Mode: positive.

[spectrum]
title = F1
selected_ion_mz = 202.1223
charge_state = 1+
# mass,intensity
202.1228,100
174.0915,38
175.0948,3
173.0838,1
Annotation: [M+H]+ of C13H15NO; best candidate, uncertain: 6-ethoxy-2,4-dimethylquinoline, CCOc1ccc2nc(C)cc(C)c2c1. Likely class: Quinolines and derivatives. Confidence 0.67. RT 241 s.
Structure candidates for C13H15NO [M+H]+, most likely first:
6-ethoxy-2,4-dimethylquinoline, CCOc1ccc2nc(C)cc(C)c2c1, p=0.67
other, p=0.33
Assigned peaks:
174.0915 C11H12NO+ (C2H4 lost)
202.1228 C13H16NO+ precursor

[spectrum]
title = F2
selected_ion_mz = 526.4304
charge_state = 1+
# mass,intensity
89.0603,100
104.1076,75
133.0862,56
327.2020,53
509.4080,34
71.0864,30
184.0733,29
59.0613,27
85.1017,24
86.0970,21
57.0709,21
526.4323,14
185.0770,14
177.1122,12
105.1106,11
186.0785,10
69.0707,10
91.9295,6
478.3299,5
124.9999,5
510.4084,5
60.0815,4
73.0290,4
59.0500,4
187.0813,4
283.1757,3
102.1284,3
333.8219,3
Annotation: The ion is C27H60NO8+. A better scan would help confirm this. Confidence 0.96. RT 241 s.
Assigned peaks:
57.0709 C4H9+
69.0707 C5H9+
71.0864 C5H11+
85.1017 C6H13+
327.2020 C14H31O8+
509.4080 C27H57O8+ (NH3 lost)
526.4323 C27H60NO8+ precursor

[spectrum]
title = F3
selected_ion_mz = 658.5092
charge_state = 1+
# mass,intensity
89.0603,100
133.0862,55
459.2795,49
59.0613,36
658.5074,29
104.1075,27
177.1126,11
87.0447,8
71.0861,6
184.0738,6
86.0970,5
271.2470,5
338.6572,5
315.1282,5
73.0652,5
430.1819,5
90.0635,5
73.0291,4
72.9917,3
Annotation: Ion formula probably C33H72NO11+. Likely class: Organooxygen compounds. Confidence 0.72. RT 242 s.
Assigned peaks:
71.0861 C5H11+
73.0291 C3H5O2+
73.0652 C4H9O+
87.0447 C4H7O2+
89.0603 C4H9O2+
133.0862 C6H13O3+
177.1126 C8H17O4+
315.1282 C11H23O10+
459.2795 C20H43O11+
658.5074 C33H72NO11+ precursor

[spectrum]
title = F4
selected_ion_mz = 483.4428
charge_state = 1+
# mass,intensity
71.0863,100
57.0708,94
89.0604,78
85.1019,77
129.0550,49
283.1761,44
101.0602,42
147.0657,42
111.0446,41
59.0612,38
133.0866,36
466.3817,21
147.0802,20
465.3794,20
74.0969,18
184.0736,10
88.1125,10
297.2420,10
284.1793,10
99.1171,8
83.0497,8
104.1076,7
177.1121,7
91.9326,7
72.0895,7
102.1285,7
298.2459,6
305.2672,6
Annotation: C30H59O4+; most likely C30H58O4 as [M+H]+. No structure assigned. Likely class: Fatty Acyls. Confidence 0.76. RT 243 s.
Structure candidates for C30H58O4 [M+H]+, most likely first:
bis(10-methylundecyl) hexanedioate, CC(C)CCCCCCCCCOC(=O)CCCCC(=O)OCCCCCCCCCC(C)C, p=0.07
didodecyl hexanedioate, CCCCCCCCCCCCOC(=O)CCCCC(=O)OCCCCCCCCCCCC, p=0.04
other, p=0.89
Assigned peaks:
57.0708 C4H9+
71.0863 C5H11+
83.0497 C5H7O+
85.1019 C6H13+
99.1171 C7H15+
101.0602 C5H9O2+
111.0446 C6H7O2+
129.0550 C6H9O3+
147.0657 C6H11O4+
147.0802 C10H11O+
297.2420 C18H33O3+

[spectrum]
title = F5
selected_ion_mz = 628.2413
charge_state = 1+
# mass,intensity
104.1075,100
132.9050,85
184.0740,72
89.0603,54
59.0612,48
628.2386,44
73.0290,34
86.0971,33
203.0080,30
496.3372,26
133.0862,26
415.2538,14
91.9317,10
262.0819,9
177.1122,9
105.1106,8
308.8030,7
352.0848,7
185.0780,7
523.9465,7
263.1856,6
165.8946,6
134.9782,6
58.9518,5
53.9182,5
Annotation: Low-mass fragments fit 104.1075 C5H14NO+, 89.0603 C4H9O2+, 86.0971 C5H12N+, 73.0290 C3H5O2+, 59.0612 C2H7N2+. RT 243 s.

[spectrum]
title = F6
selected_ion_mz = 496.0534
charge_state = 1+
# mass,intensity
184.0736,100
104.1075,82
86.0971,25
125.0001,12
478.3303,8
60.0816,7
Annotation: Low-mass fragments fit 104.1075 C5H14NO+, 86.0971 C5H12N+, 60.0816 C3H10N+. Formula candidates: C14H19NNaO17+ (score 0.11, explains 86%). RT 244 s.

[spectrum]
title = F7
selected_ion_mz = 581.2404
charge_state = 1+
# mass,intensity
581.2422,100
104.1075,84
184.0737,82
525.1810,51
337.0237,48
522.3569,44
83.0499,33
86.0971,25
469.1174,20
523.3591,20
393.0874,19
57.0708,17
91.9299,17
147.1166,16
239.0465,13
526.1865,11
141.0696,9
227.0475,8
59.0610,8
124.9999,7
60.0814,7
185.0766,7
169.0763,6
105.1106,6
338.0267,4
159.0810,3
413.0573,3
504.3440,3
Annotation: Losses from the precursor: C4H8 to 525.1810. Low-mass fragments fit 104.1075 C5H14NO+, 86.0971 C5H12N+, 83.0499 C5H7O+, 60.0814 C3H10N+, 59.0610 C2H7N2+, 57.0708 C4H9+. RT 248 s.

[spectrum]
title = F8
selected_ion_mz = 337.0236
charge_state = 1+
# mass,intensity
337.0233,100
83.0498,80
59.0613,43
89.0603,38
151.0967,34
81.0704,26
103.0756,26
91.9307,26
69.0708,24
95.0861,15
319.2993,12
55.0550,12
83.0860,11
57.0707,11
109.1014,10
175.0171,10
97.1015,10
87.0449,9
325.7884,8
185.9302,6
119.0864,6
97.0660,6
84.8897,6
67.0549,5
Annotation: Low-mass fragments fit 119.0864 C9H11+, 109.1014 C8H13+, 97.1015 C7H13+, 97.0660 C6H9O+, 95.0861 C7H11+, 89.0603 C4H9O2+, 87.0449 C4H7O2+, 83.0860 C6H11+, 81.0704 C6H9+, 69.0708 C5H9+, 67.0549 C5H7+, 59.0613 C2H7N2+, 57.0707 C4H9+, 55.0550 C4H7+. RT 249 s.

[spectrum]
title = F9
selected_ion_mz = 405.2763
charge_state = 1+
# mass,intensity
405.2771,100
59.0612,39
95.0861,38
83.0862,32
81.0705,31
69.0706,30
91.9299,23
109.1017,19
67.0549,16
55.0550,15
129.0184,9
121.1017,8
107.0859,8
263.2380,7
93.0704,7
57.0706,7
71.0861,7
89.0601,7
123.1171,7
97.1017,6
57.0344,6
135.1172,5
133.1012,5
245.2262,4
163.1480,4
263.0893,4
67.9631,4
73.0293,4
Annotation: Low-mass fragments fit 135.1172 C10H15+, 133.1012 C10H13+, 123.1171 C9H15+, 121.1017 C9H13+, 109.1017 C8H13+, 107.0859 C8H11+, 97.1017 C7H13+, 95.0861 C7H11+, 93.0704 C7H9+, 89.0601 C4H9O2+, 83.0862 C6H11+, 81.0705 C6H9+, 73.0293 C3H5O2+, 71.0861 C5H11+, 69.0706 C5H9+, 67.0549 C5H7+, 59.0612 C2H7N2+, 57.0706 C4H9+, 57.0344 C3H5O+, 55.0550 C4H7+. Formula candidates: C23H37N2O4+ (score 0.16, explains 94%). RT 250 s.

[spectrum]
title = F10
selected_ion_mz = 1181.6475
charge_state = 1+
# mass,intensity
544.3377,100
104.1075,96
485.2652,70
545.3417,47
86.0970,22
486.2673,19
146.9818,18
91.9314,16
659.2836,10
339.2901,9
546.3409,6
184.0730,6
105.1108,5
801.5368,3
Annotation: Low-mass fragments fit 104.1075 C5H14NO+, 86.0970 C5H12N+. RT 250 s.

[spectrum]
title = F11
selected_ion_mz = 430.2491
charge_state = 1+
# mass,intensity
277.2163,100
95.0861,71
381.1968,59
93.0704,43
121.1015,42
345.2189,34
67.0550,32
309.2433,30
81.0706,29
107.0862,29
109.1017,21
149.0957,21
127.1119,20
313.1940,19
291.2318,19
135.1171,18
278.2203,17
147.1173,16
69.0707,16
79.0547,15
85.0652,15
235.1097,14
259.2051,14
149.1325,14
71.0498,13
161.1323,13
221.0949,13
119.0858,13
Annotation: Low-mass fragments fit 149.1325 C11H17+, 147.1173 C11H15+, 135.1171 C10H15+, 121.1015 C9H13+, 119.0858 C9H11+, 109.1017 C8H13+, 107.0862 C8H11+, 95.0861 C7H11+, 93.0704 C7H9+, 81.0706 C6H9+, 79.0547 C6H7+, 69.0707 C5H9+, 67.0550 C5H7+. RT 252 s.

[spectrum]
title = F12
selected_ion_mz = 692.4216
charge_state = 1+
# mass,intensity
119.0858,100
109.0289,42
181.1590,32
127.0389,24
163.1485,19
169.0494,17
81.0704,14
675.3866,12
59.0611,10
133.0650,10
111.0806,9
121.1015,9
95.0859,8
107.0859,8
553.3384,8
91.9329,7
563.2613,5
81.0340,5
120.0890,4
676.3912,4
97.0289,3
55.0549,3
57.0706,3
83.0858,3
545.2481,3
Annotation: Ion formula probably C34H62NO13+. Confidence 0.55. RT 252 s.
Assigned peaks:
81.0340 C5H5O+
81.0704 C6H9+
95.0859 C7H11+
107.0859 C8H11+
109.0289 C6H5O2+
111.0806 C7H11O+
119.0858 C9H11+
121.1015 C9H13+
127.0389 C6H7O3+
133.0650 C9H9O+
163.1485 C12H19+
169.0494 C8H9O4+
181.1590 C12H21O+

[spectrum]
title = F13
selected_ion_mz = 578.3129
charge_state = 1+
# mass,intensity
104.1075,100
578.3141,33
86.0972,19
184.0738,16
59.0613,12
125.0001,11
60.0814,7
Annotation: Low-mass fragments fit 104.1075 C5H14NO+, 86.0972 C5H12N+, 60.0814 C3H10N+, 59.0613 C2H7N2+. RT 253 s.

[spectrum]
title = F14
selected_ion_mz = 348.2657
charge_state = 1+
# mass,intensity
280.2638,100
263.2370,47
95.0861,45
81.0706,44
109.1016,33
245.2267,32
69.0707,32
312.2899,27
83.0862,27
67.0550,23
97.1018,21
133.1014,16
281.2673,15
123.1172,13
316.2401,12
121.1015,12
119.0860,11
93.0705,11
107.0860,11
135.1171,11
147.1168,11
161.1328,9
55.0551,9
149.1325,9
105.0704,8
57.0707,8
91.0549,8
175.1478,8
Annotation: Losses from the precursor: CH4O to 316.2401, HCl to 312.2899. Low-mass fragments fit 161.1328 C12H17+, 149.1325 C11H17+, 147.1168 C11H15+, 135.1171 C10H15+, 133.1014 C10H13+, 123.1172 C9H15+, 121.1015 C9H13+, 119.0860 C9H11+, 109.1016 C8H13+, 107.0860 C8H11+, 105.0704 C8H9+, 97.1018 C7H13+, 95.0861 C7H11+, 93.0705 C7H9+, 91.0549 C7H7+, 83.0862 C6H11+, 81.0706 C6H9+, 69.0707 C5H9+, 67.0550 C5H7+, 57.0707 C4H9+, 55.0551 C4H7+. Formula candidates: C20H34N3O2+ (score 0.09, explains 91%). RT 254 s.

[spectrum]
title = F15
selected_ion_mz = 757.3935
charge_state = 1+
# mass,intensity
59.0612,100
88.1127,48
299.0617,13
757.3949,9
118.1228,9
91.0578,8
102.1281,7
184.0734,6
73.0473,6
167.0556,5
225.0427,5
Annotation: Low-mass fragments fit 118.1228 C6H16NO+, 102.1281 C6H16N+, 88.1127 C5H14N+, 59.0612 C2H7N2+. RT 258 s.

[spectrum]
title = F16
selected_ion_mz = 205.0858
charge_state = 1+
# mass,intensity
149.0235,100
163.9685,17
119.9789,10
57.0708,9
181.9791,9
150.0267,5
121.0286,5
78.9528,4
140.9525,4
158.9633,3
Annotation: Tentatively Monobutyl phthalate, CCCCOC(=O)c1ccccc1C(=O)O or a related isomer (C12H14O4, [M+H-H2O]+). Likely class: Benzene and substituted derivatives. Confidence 0.55. RT 258 s.
Structure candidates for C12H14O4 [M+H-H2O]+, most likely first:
Monobutyl phthalate, CCCCOC(=O)c1ccccc1C(=O)O, p=0.21
other, p=0.79
Assigned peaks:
57.0708 C4H9+
121.0286 C7H5O2+ (C5H8O lost)
149.0235 C8H5O3+ (C4H8 lost)

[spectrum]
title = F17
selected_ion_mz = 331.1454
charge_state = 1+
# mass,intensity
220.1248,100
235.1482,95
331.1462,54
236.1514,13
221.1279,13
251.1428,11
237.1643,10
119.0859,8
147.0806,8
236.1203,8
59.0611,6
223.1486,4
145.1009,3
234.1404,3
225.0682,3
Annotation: Low-mass fragments fit 119.0859 C9H11+, 59.0611 C2H7N2+. Formula candidates: C21H19N2O2+ (score 0.14, explains 86%); C18H23N2O2S+ (score 0.10, explains 95%). RT 258 s.

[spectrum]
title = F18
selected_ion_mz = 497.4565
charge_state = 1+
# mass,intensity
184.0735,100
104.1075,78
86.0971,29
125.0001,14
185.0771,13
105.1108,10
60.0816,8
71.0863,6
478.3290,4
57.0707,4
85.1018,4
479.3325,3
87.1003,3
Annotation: Low-mass fragments fit 104.1075 C5H14NO+, 86.0971 C5H12N+, 71.0863 C5H11+, 60.0816 C3H10N+. RT 261 s.

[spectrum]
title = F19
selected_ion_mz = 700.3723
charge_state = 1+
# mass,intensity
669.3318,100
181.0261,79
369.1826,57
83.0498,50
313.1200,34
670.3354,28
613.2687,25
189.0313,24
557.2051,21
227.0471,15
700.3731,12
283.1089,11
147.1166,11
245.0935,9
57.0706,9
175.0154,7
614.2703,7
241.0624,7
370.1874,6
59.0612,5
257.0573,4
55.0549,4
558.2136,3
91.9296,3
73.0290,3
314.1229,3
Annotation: Losses from the precursor: CH5N to 669.3318. Low-mass fragments fit 59.0612 C2H7N2+, 57.0706 C4H9+. RT 262 s.

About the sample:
Organism or sample type: Homo sapiens
MS platform: Q-Exactive
Preparation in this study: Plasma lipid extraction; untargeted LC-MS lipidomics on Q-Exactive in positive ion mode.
Clinical group: normal control
Material: plasma
Method: positive mode LC-MS, Q-Exactive
Title: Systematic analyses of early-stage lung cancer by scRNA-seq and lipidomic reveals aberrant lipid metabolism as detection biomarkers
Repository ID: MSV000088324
